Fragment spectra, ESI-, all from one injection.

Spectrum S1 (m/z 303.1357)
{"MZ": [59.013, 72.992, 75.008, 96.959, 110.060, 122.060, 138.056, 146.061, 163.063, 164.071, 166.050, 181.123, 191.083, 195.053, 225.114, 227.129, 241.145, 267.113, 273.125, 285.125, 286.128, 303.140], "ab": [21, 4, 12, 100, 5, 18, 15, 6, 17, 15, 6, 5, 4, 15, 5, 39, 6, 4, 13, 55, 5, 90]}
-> Mass differences fit H2O to 285.125, CH2O to 273.125. Energy setting: 27.5.

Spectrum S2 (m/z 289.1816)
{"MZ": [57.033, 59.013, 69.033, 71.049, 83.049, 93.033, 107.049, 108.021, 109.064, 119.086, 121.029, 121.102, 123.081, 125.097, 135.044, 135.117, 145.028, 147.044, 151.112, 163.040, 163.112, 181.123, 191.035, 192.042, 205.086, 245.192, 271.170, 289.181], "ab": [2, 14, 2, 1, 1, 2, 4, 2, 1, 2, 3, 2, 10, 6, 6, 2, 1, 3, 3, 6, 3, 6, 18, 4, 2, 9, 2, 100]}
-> The ion is C18H25O3-. Energy setting: 27.5.

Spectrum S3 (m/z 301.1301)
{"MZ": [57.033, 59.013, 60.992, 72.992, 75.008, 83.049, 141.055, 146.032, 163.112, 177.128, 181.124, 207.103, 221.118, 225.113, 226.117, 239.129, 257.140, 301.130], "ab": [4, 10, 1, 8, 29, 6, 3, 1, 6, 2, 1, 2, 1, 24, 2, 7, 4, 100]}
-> Mass differences fit CO2 to 257.140. Ranked ion formulas (unconfirmed): C15H17N4O3- (72% of fragment height). The first would be C15H18N4O3 as [M-H]-. Assuming C15H17N4O3-: peaks explained: 207.103 C12H15O3-, 177.128 C12H17O-, 163.112 C11H15O-. Energy setting: 27.5.

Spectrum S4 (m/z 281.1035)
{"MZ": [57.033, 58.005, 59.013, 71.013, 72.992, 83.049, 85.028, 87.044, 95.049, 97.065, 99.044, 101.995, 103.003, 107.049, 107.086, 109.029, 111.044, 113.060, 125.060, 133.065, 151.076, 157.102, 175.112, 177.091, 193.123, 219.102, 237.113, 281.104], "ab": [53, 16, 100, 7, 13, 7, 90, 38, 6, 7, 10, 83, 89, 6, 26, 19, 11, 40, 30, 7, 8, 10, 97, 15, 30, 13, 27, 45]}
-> Likely formula C14H18O6 ([M-H]-, ion C14H17O6-). Energy setting: 27.5.

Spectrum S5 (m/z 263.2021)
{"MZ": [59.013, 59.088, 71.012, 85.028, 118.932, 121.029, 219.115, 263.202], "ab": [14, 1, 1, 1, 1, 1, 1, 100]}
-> The ion is C17H27O2-. Energy setting: 27.5.

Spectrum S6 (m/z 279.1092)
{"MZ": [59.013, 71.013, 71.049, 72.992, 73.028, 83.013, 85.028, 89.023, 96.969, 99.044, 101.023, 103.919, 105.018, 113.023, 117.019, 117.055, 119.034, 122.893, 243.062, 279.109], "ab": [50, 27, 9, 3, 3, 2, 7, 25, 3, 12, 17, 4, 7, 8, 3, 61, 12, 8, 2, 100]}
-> Ranked ion formulas (unconfirmed): C12H15N4O4- (85% of fragment height). Energy setting: 27.5.

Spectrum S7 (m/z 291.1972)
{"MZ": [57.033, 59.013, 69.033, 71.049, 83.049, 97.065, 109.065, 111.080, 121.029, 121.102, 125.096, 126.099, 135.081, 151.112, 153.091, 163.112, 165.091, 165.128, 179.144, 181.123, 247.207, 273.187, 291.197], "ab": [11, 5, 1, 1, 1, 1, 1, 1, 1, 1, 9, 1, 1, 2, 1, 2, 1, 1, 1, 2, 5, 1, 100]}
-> Mass differences fit H2O to 273.187, CO2 to 247.207. Energy setting: 27.5.

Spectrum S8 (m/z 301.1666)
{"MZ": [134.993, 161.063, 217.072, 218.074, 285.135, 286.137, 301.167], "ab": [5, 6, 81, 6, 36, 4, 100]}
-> Ranked ion formulas (unconfirmed): C15H25O6- (67% of fragment height). Energy setting: 27.5.

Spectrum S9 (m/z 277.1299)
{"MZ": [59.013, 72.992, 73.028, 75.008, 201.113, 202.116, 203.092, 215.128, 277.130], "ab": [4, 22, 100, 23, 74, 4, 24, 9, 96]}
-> Ranked ion formulas (unconfirmed): C13H17N4O3- (66% of fragment height). Energy setting: 27.5.

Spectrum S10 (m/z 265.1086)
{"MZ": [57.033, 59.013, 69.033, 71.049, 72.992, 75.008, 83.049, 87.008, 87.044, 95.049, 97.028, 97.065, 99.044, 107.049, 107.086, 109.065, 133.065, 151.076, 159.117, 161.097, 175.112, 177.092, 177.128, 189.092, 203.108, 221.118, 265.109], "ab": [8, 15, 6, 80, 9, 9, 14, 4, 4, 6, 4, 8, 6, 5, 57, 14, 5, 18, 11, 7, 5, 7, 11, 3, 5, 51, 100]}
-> The ion is C14H17O5-. Energy setting: 27.5.

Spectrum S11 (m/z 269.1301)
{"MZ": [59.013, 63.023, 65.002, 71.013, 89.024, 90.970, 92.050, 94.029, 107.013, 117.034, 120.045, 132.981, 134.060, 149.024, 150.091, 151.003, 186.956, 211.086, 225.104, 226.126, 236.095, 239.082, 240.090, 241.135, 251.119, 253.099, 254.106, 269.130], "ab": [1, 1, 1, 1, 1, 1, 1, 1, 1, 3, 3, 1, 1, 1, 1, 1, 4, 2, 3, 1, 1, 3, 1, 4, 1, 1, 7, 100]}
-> Mass differences fit H2O to 251.119, CO to 241.135, HNCO to 226.126. Energy setting: 27.5.

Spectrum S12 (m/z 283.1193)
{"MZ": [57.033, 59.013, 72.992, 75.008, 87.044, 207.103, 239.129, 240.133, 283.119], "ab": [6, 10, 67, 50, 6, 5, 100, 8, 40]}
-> Tentative composition C14H19O6-. The call may need more than this one scan. Energy setting: 27.5.

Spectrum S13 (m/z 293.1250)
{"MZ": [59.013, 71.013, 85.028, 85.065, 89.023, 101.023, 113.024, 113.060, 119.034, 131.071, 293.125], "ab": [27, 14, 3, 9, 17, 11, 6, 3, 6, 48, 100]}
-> Ranked ion formulas (unconfirmed): C13H17N4O4- (95% of fragment height). Energy setting: 27.5.

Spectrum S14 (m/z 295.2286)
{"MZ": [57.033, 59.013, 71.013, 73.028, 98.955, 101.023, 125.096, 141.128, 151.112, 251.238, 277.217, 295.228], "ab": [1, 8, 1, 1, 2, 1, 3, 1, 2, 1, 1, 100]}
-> The ion is C18H31O3-. Energy setting: 27.5.

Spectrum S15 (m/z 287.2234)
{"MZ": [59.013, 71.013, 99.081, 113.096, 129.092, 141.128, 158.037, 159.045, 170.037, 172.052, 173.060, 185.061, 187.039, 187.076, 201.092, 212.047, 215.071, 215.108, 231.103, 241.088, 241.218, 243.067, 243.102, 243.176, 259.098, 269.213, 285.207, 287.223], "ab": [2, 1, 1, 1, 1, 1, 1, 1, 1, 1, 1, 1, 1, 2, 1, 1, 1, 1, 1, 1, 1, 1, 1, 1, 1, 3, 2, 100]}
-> The ion is C16H31O4-. Energy setting: 27.5.

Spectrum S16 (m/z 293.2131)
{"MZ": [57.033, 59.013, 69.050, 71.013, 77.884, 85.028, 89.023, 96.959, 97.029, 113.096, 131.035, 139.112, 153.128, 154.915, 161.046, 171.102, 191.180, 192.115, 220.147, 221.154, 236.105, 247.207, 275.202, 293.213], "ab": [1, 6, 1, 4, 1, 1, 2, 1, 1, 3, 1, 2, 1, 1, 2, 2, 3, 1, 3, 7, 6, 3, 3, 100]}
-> Tentative composition C18H29O3-. Energy setting: 27.5.

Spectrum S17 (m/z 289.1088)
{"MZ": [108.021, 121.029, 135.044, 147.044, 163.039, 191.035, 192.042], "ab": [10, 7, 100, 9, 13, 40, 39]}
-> Tentative composition C16H17O5-. Energy setting: 27.5.

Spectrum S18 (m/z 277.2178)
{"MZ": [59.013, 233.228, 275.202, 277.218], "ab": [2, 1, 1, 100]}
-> The ion is C18H29O2-. Energy setting: 27.5.

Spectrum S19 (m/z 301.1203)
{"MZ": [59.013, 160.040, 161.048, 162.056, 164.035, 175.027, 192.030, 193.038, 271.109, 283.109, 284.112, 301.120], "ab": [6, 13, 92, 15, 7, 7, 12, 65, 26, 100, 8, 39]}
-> Mass differences fit H2O to 283.109, CH2O to 271.109. Energy setting: 27.5.

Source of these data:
Source given for the study: Causonis japonica
Mass spectrometer: Q Exactive
Dataset: Reference metabolome of Causonis japonica, several tissues, redundant spectra removed
